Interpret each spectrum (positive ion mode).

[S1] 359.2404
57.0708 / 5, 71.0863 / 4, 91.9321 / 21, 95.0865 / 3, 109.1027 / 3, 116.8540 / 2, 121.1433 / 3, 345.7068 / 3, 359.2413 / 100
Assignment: Composition C17H36NaO6+; not identified further. This ion alone may not settle the call. RT = 10.7 min

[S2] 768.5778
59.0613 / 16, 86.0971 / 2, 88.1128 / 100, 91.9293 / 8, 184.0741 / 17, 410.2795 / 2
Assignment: Small ions: 88.1128 C5H14N+, 59.0613 C2H7N2+. No formula scored well. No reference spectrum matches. RT = 10.6 min

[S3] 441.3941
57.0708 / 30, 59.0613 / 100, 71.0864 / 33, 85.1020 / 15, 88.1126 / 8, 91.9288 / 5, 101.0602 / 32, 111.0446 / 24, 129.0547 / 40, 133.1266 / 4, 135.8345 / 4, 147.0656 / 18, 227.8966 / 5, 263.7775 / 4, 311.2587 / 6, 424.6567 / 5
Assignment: Ion C27H53O4+, likely [M+H]+ of C27H52O4; structure open. Likely class: Fatty Acyls. (p = 0.90). RT = 10.7 min.
Candidates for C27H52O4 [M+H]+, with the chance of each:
- CCCCCCCCCCCCCOC(=O)CCCCC(=O)OCCCCCCCC (in silico) 0.14
- none of these 0.86
Peak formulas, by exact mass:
- 311.2587: C19H35O3+
- 147.0656: C6H11O4+
- 129.0547: C6H9O3+
- 111.0446: C6H7O2+
- 101.0602: C5H9O2+
- 85.1020: C6H13+
- 71.0864: C5H11+
- 57.0708: C4H9+

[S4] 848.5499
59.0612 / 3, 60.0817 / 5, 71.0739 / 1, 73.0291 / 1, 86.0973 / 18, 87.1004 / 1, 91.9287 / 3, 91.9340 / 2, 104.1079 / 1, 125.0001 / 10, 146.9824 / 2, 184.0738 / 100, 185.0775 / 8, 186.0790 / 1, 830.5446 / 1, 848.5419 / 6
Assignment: Tentative composition C45H80NNaO10P+. This ion alone may not settle the call. (p = 0.72). RT = 10.6 min.
Peak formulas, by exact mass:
- 848.5419: C45H80NNaO10P+ (precursor)
- 86.0973: C5H12N+
- 60.0817: C3H10N+

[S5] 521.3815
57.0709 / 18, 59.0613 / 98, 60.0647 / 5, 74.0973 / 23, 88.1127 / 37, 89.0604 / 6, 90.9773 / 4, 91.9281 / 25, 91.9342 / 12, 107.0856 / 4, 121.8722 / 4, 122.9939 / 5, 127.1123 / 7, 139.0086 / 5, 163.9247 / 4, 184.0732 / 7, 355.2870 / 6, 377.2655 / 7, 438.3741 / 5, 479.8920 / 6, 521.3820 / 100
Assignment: Composition C29H54NaO6+; not identified further. Much of the strong signal is not assigned to this ion. RT = 10.6 min

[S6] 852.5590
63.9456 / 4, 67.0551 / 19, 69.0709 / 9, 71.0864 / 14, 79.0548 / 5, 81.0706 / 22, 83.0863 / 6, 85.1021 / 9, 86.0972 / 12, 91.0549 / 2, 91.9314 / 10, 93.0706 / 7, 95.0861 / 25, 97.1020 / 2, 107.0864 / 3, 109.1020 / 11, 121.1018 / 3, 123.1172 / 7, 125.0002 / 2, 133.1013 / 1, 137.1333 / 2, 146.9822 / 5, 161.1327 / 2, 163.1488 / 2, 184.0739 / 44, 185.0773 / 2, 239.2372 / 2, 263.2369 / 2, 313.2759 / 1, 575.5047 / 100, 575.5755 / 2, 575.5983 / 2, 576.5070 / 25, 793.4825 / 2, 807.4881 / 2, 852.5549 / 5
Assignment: Composition C43H83NO13P+; not identified further. Likely class: Glycerophospholipids. A better scan would help confirm this. (p = 0.96). RT = 10.6 min.
Peak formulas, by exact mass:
- 852.5549: C43H83NO13P+ (precursor)
- 575.5047: C37H67O4+
- 123.1172: C9H15+
- 109.1020: C8H13+
- 95.0861: C7H11+
- 93.0706: C7H9+
- 85.1021: C6H13+
- 83.0863: C6H11+
- 81.0706: C6H9+
- 79.0548: C6H7+
- 71.0864: C5H11+
- 69.0709: C5H9+
- 67.0551: C5H7+

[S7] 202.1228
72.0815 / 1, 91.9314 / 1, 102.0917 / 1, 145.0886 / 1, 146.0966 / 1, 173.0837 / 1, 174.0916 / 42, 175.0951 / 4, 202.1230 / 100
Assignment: Tentatively 6-ethoxy-2,4-dimethylquinoline, CCOc1ccc2nc(C)cc(C)c2c1 (C13H15NO, [M+H]+). (p = 0.67). RT = 10.7 min.
Candidates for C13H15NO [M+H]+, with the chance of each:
- 6-ethoxy-2,4-dimethylquinoline, CCOc1ccc2nc(C)cc(C)c2c1 0.67
- none of these 0.33
Peak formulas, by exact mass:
- 202.1230: C13H16NO+ (precursor)
- 174.0916: C11H12NO+ (loss of C2H4)

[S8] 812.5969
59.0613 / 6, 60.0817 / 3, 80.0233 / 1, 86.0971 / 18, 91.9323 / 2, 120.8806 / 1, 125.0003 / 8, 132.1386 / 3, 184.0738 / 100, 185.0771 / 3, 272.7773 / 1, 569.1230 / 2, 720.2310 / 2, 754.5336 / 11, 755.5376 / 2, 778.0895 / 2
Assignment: Small ions: 86.0971 C5H12N+, 59.0613 C2H7N2+. No formula scored well. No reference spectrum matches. RT = 10.6 min

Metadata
Organism: Homo sapiens
Mass spectrometer: Q-Exactive
Preparation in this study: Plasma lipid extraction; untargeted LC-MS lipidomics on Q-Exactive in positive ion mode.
Method: positive mode LC-MS, Q-Exactive
Clinical group: normal control
Material: plasma
Study: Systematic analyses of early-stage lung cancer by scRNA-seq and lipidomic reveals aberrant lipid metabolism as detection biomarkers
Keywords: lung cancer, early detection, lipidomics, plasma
